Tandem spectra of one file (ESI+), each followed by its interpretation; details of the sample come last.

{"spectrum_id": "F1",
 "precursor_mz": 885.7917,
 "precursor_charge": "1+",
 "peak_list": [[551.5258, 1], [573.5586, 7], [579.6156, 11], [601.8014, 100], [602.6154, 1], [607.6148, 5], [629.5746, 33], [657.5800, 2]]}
Composition C55H106NaO6+; not identified further. This scan alone may not settle the call. Some main peaks are unassigned, so the spectrum may be mixed. Retention time: 29.2 min.

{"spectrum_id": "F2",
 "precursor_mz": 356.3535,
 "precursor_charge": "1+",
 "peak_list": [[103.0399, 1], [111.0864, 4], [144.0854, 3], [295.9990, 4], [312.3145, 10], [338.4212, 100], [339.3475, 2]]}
Composition C22H46NO2+; not identified further. Some main peaks are unassigned, so the spectrum may be mixed. Retention time: 29.2 min.

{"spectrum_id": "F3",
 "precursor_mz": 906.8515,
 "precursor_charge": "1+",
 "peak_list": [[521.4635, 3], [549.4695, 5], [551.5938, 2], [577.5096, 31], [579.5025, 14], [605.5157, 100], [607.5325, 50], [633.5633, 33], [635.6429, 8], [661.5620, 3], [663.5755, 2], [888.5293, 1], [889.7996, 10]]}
Composition C57H112NO6+; not identified further. Retention time: 29.2 min.

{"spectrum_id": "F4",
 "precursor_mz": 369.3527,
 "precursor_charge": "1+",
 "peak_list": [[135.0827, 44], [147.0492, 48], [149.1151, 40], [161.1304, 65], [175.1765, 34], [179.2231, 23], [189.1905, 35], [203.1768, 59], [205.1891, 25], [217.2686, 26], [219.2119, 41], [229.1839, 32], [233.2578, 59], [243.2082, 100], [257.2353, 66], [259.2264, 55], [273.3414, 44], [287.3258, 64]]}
Composition C27H45+; not identified further. This scan alone may not settle the call. Some main peaks are unassigned, so the spectrum may be mixed. Retention time: 29.2 min.

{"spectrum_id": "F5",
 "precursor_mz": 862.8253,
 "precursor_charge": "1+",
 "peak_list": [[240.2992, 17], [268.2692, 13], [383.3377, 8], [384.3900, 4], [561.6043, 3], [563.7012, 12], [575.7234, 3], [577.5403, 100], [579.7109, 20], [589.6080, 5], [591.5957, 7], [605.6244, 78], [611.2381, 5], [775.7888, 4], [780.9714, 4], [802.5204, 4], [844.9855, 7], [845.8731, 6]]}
Tentative composition C55H108NO5+. Retention time: 29.3 min.

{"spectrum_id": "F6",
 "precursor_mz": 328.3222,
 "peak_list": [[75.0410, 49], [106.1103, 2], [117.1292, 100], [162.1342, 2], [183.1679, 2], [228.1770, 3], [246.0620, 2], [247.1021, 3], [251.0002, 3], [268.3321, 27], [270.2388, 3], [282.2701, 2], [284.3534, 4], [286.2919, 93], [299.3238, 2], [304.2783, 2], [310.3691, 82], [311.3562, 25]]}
Composition C20H42NO2+; not identified further. Some main peaks are unassigned, so the spectrum may be mixed. Retention time: 29.3 min.

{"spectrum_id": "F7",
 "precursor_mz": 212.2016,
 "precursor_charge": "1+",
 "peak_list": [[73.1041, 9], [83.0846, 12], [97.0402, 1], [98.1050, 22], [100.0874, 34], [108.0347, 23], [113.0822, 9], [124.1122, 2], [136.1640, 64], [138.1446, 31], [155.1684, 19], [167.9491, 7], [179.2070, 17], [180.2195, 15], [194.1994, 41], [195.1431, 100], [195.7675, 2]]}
Tentative composition C13H26NO+. Some main peaks are unassigned, so the spectrum may be mixed. Retention time: 29.3 min.

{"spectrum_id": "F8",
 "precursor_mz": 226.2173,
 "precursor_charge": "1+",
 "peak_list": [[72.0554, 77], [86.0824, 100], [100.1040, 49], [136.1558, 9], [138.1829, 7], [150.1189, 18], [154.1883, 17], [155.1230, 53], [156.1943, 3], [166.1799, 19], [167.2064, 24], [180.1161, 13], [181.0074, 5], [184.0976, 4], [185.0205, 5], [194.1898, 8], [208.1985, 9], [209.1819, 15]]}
Tentative composition C14H28NO+. This scan alone may not settle the call. Some main peaks are unassigned, so the spectrum may be mixed. Retention time: 29.3 min.

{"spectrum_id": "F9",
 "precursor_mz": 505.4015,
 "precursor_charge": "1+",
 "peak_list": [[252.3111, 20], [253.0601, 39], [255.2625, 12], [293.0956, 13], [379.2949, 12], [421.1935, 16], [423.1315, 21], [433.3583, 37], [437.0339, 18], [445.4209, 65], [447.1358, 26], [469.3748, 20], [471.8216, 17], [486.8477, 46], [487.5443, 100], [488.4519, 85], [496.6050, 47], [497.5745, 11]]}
Tentative composition C30H53N2O4+. This scan alone may not settle the call. Some main peaks are unassigned, so the spectrum may be mixed. Retention time: 29.3 min.

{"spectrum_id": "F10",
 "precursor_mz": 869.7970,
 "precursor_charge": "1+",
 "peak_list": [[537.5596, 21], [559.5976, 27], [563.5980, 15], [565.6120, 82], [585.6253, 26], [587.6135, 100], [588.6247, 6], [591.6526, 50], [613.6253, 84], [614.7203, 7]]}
Tentative composition C55H106NaO5+. Another ion of the same compound would help confirm this. Retention time: 29.4 min.

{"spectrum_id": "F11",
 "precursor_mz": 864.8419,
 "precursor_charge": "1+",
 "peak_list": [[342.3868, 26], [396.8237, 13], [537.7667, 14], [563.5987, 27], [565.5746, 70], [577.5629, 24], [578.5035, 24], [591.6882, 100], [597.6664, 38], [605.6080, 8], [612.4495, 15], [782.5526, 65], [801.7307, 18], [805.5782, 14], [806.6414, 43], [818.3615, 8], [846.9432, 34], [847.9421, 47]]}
Tentative composition C55H110NO5+. This scan alone may not settle the call. Retention time: 29.4 min.

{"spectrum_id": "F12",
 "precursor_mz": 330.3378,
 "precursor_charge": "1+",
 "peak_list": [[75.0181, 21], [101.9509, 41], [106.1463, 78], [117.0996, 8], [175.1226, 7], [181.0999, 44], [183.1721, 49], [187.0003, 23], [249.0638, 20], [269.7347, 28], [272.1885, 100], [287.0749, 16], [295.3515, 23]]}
Tentative composition C20H44NO2+. Some main peaks are unassigned, so the spectrum may be mixed. Retention time: 29.4 min.

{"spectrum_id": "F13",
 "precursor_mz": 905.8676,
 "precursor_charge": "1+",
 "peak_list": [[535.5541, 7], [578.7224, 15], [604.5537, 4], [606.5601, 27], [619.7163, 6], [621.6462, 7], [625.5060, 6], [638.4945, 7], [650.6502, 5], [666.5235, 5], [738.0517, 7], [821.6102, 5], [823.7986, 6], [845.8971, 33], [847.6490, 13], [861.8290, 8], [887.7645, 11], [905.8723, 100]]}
Tentative composition C57H113N2O5+. Another ion of the same compound would help confirm this. Retention time: 29.5 min.

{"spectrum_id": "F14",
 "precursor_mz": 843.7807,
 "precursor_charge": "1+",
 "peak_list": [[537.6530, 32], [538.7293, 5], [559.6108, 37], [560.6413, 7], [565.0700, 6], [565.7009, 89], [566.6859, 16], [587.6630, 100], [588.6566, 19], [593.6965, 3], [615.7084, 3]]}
Tentative composition C53H104NaO5+. Another ion of the same compound would help confirm this. Retention time: 29.5 min.

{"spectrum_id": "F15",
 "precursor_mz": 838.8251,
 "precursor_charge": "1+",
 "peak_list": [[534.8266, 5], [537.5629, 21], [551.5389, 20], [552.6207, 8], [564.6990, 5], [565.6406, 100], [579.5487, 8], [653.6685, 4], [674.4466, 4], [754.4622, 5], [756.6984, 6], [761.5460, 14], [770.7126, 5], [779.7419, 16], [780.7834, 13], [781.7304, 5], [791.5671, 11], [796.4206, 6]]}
Tentative composition C53H108NO5+. This scan alone may not settle the call. Retention time: 29.5 min.

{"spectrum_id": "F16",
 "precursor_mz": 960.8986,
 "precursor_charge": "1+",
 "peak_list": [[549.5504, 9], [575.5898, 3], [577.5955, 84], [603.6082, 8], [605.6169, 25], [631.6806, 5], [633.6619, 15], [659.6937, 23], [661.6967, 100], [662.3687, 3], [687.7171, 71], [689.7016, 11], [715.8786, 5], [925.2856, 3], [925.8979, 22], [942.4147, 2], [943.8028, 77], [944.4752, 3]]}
Tentative composition C61H118NO6+. Retention time: 29.5 min.

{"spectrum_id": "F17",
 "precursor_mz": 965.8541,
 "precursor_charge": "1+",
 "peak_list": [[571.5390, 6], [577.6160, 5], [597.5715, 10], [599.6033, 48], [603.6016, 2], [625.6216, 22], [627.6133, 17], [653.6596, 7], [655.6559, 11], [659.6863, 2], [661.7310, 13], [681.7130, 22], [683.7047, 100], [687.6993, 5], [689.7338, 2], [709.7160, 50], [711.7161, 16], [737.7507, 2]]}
Tentative composition C61H114NaO6+. This scan alone may not settle the call. Retention time: 29.5 min.

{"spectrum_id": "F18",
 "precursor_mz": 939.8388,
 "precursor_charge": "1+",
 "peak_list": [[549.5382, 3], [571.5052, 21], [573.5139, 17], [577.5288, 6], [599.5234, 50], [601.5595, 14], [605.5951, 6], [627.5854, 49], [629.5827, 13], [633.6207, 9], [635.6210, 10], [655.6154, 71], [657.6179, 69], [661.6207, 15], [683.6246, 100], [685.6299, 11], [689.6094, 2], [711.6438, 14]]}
Tentative composition C59H112NaO6+. This scan alone may not settle the call. Retention time: 29.6 min.

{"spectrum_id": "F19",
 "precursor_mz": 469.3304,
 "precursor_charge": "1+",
 "peak_list": [[170.9526, 4], [213.2272, 2], [313.1192, 2], [325.0378, 3], [327.3245, 4], [329.2697, 100, "C19H37O4+ (loss of C9H9Na)"], [370.3276, 2], [373.2316, 2], [383.4145, 2], [387.3168, 11], [400.4845, 2], [401.2698, 2], [408.4550, 2], [409.3419, 7], [410.4981, 2], [411.3645, 15], [451.5519, 7], [452.7160, 3]]}
Tentative composition C28H46NaO4+. This scan alone may not settle the call. Retention time: 29.6 min.

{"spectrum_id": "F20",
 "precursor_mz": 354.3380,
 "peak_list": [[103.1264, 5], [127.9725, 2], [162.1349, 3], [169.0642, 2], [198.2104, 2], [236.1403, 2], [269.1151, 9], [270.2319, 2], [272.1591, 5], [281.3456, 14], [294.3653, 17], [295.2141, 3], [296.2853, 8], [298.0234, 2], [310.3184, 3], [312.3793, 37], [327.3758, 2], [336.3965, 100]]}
Tentative composition C22H44NO2+. This scan alone may not settle the call. Some main peaks are unassigned, so the spectrum may be mixed. Retention time: 29.6 min.

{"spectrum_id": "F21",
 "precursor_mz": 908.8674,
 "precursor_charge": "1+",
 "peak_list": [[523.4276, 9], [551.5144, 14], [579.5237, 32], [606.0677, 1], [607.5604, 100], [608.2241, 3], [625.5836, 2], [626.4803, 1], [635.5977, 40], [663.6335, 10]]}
Composition C57H114NO6+; not identified further. Retention time: 29.6 min.

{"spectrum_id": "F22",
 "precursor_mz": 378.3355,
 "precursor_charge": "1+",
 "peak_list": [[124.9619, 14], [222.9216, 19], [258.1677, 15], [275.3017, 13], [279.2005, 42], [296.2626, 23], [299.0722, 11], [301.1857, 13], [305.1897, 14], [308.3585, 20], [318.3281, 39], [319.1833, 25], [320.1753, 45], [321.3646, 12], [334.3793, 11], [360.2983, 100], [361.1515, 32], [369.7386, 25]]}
Composition C22H45NNaO2+; not identified further. Another ion of the same compound would help confirm this. Some main peaks are unassigned, so the spectrum may be mixed. Retention time: 29.6 min.

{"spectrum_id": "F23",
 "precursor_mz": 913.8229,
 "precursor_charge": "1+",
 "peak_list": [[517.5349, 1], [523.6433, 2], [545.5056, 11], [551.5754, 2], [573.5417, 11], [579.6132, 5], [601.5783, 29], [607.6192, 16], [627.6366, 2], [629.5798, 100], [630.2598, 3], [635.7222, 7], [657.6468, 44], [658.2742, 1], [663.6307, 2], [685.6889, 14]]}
Composition C57H110NaO6+; not identified further. This scan alone may not settle the call. Retention time: 29.7 min.

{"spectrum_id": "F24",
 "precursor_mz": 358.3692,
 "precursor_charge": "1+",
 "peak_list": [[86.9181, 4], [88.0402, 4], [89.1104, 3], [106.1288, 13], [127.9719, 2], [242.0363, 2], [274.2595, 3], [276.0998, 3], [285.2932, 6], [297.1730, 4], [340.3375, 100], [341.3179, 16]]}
Tentative composition C22H48NO2+. This scan alone may not settle the call. Retention time: 29.7 min.

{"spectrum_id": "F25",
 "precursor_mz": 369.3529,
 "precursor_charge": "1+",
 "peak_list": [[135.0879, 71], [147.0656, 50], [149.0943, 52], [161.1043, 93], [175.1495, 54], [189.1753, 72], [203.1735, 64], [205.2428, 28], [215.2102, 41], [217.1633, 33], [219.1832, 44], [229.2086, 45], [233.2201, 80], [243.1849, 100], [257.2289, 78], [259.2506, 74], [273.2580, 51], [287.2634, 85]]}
Tentative composition C27H45+. Some main peaks are unassigned, so the spectrum may be mixed. Retention time: 29.7 min.

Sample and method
Organism: Homo sapiens
MS platform: LTQ Orbitrap Velos
Study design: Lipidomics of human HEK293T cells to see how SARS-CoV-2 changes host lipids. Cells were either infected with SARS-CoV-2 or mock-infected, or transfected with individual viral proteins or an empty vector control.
This injection: treatment: viral protein orf7a plasmid; material: cells; strain: HEK293T; time: 48 h
Data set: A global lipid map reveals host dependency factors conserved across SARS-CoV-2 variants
